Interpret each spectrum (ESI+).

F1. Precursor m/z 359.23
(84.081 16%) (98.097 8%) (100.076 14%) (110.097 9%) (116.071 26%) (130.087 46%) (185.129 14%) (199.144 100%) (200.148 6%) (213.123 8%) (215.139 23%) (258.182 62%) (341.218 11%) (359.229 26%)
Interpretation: Small ions: 130.087 C6H12NO2+, 116.071 C5H10NO2+, 110.097 C7H12N+, 100.076 C5H10NO+, 98.097 C6H12N+. No confident formula. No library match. It comes off at 224 s.

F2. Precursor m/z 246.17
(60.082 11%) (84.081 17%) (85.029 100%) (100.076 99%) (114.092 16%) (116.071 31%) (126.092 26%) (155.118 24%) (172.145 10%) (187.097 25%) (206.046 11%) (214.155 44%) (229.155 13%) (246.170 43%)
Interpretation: Small ions: 172.145 C8H18N3O+, 126.092 C7H12NO+, 116.071 C5H10NO2+, 114.092 C6H12NO+, 100.076 C5H10NO+. No confident formula. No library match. It comes off at 225 s.

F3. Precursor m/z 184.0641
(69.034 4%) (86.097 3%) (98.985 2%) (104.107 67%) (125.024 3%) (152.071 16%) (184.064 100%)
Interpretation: Small ions: 104.107 C5H14NO+. No confident formula. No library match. It comes off at 221 s.

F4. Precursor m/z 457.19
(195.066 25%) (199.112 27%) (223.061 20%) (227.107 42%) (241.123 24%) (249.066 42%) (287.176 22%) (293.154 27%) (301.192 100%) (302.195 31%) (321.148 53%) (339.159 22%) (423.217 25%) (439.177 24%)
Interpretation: Probably not a sample metabolite as such: calcium adduct ion, CaC17H34N2O8Na+. Confidence 0.53. It comes off at 223 s.

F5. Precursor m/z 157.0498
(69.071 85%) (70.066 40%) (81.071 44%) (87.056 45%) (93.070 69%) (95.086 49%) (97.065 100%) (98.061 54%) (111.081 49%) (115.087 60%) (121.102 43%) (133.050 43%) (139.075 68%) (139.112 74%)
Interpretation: Small ions: 97.065 C6H9O+, 87.056 C3H7N2O+. No confident formula. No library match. It comes off at 233 s.

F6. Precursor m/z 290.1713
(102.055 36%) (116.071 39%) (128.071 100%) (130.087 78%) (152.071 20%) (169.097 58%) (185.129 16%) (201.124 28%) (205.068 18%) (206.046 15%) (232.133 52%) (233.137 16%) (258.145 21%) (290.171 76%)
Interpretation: Small ions: 169.097 C8H13N2O2+, 152.071 C8H10NO2+, 130.087 C6H12NO2+, 128.071 C6H10NO2+, 116.071 C5H10NO2+, 102.055 C4H8NO2+. No confident formula. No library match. It comes off at 229 s.

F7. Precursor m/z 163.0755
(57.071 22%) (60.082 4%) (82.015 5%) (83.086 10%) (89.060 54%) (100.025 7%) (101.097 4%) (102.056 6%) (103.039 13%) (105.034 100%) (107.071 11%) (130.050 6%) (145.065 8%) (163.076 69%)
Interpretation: Small ions: 89.060 C4H9O2+. No confident formula. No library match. It comes off at 232 s.

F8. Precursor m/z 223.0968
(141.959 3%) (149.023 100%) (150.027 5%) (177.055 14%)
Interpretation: Small ions: 149.023 C8H5O3+. No confident formula. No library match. It comes off at 229 s.

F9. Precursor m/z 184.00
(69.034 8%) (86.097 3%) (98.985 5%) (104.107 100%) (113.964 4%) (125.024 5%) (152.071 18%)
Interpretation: No confident formula. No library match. It comes off at 225 s.

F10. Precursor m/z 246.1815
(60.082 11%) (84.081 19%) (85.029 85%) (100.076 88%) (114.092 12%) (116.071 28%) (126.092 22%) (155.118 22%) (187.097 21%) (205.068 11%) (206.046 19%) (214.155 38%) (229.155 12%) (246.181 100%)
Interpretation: Small ions: 155.118 C8H15N2O+, 126.092 C7H12NO+, 116.071 C5H10NO2+, 114.092 C6H12NO+, 100.076 C5H10NO+, 85.029 C4H5O2+. No confident formula. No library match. It comes off at 227 s.

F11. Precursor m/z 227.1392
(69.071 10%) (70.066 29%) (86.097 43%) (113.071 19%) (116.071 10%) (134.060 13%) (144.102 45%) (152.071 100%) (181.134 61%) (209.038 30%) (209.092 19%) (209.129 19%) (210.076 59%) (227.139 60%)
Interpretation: Small ions: 152.071 C8H10NO2+, 144.102 C7H14NO2+, 116.071 C5H10NO2+, 113.071 C5H9N2O+. No confident formula. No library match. It comes off at 222 s.

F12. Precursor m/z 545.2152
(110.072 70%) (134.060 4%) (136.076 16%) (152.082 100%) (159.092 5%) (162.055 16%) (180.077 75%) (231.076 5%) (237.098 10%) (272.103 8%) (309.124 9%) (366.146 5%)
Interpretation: Small ions: 159.092 C10H11N2+, 152.082 C7H10N3O+, 136.076 C8H10NO+, 110.072 C5H8N3+. No confident formula. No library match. It comes off at 228 s.

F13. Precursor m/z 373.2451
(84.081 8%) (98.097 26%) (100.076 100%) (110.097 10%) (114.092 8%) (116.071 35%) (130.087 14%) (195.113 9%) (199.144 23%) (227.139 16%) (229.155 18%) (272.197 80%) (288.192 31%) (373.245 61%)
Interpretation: Small ions: 130.087 C6H12NO2+, 116.071 C5H10NO2+, 114.092 C6H12NO+, 110.097 C7H12N+, 100.076 C5H10NO+, 98.097 C6H12N+. No confident formula. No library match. It comes off at 229 s.

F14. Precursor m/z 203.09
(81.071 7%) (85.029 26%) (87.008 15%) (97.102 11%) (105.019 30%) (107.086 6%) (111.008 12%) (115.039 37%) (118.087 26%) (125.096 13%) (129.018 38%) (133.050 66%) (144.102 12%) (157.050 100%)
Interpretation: Small ions: 157.050 C7H9O4+, 133.050 C5H9O4+, 129.018 C5H5O4+, 125.096 C8H13O+, 115.039 C5H7O3+, 105.019 C3H5O4+, 97.102 C7H13+, 87.008 C3H3O3+. No confident formula. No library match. It comes off at 244 s.

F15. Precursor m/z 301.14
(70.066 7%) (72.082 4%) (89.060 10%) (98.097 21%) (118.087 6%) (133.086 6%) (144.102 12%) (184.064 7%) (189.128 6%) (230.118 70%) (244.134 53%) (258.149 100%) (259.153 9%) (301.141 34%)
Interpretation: Small ions: 144.102 C7H14NO2+, 133.086 C6H13O3+, 118.087 C5H12NO2+, 98.097 C6H12N+, 89.060 C4H9O2+. No confident formula. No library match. It comes off at 237 s.

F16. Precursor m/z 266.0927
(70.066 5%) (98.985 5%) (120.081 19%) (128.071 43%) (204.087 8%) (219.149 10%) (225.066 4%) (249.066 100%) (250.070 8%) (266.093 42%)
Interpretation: Small ions: 128.071 C6H10NO2+, 120.081 C8H10N+. No confident formula. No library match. It comes off at 221 s.

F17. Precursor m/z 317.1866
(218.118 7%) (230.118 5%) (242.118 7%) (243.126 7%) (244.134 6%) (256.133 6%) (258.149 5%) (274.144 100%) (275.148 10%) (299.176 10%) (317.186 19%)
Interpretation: Likely metal adduct ion. Confidence 0.59. It comes off at 227 s.

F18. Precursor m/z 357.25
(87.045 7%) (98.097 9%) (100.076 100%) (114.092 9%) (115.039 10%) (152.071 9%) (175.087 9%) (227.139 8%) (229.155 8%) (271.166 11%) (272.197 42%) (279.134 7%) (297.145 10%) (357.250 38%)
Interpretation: Small ions: 152.071 C8H10NO2+, 115.039 C5H7O3+, 114.092 C6H12NO+, 100.076 C5H10NO+, 98.097 C6H12N+. No confident formula. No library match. It comes off at 220 s.

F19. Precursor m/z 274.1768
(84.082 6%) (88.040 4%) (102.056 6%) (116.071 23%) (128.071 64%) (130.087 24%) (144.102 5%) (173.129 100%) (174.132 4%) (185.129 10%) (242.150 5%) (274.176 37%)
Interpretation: Small ions: 173.129 C8H17N2O2+, 144.102 C7H14NO2+, 130.087 C6H12NO2+, 128.071 C6H10NO2+, 116.071 C5H10NO2+, 102.056 C4H8NO2+. No confident formula. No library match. It comes off at 243 s.

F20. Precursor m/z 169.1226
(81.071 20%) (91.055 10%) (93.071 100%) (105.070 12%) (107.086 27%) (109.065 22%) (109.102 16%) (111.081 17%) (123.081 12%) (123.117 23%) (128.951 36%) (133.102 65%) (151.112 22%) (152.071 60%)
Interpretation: Small ions: 151.112 C10H15O+, 123.117 C9H15+, 123.081 C8H11O+, 111.081 C7H11O+, 109.102 C8H13+, 109.065 C7H9O+, 107.086 C8H11+, 93.071 C7H9+. No confident formula. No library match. It comes off at 238 s.

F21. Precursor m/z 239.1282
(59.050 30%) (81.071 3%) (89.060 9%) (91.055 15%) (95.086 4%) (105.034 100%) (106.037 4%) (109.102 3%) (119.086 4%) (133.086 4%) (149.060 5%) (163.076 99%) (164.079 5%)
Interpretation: Small ions: 91.055 C7H7+, 89.060 C4H9O2+. No confident formula. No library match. It comes off at 246 s.

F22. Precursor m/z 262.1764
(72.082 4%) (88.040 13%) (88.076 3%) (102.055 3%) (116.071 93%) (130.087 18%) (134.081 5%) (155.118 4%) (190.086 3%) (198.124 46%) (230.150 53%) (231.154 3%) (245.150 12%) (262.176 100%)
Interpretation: Small ions: 134.081 C5H12NO3+, 130.087 C6H12NO2+, 116.071 C5H10NO2+, 88.040 C3H6NO2+. No confident formula. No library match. It comes off at 227 s.

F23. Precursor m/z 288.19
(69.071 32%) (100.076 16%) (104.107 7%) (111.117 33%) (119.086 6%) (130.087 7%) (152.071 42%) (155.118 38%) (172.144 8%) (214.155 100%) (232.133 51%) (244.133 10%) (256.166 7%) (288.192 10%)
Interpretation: Small ions: 172.144 C8H18N3O+, 155.118 C8H15N2O+, 104.107 C5H14NO+. No confident formula. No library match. It comes off at 232 s.

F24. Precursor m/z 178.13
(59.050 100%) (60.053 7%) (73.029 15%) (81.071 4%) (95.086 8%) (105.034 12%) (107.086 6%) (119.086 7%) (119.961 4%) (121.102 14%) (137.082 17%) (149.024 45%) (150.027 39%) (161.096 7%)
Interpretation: No confident formula. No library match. It comes off at 244 s.

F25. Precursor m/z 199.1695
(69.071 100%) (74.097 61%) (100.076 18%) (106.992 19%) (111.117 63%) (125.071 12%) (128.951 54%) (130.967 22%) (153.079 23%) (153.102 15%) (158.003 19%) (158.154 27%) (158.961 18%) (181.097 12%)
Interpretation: Small ions: 158.154 C9H20NO+, 111.117 C8H15+. No confident formula. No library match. It comes off at 228 s.

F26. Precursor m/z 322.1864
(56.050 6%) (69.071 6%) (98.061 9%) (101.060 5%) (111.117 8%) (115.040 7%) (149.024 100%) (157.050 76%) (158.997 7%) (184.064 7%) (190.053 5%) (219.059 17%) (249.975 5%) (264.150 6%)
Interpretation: Small ions: 115.040 C5H7O3+, 111.117 C8H15+, 101.060 C5H9O2+, 98.061 C5H8NO+. No confident formula. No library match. It comes off at 235 s.

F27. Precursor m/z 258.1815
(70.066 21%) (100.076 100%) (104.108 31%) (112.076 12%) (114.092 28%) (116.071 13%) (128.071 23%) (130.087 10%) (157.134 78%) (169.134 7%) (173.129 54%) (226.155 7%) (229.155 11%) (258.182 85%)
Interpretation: Small ions: 173.129 C8H17N2O2+, 169.134 C9H17N2O+, 157.134 C8H17N2O+, 130.087 C6H12NO2+, 128.071 C6H10NO2+, 116.071 C5H10NO2+, 114.092 C6H12NO+, 112.076 C6H10NO+, 104.108 C5H14NO+, 100.076 C5H10NO+. No confident formula. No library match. It comes off at 242 s.

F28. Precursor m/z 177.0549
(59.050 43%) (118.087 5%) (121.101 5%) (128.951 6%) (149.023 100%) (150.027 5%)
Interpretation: Small ions: 149.023 C8H5O3+. No confident formula. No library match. It comes off at 246 s.

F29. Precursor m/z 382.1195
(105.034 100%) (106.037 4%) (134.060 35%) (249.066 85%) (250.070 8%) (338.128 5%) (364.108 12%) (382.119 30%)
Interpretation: No confident formula. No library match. It comes off at 236 s.

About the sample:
Organism: Aspergillus terreus
Instrument: Q Exactive
Dataset: FAC-MS A terreus
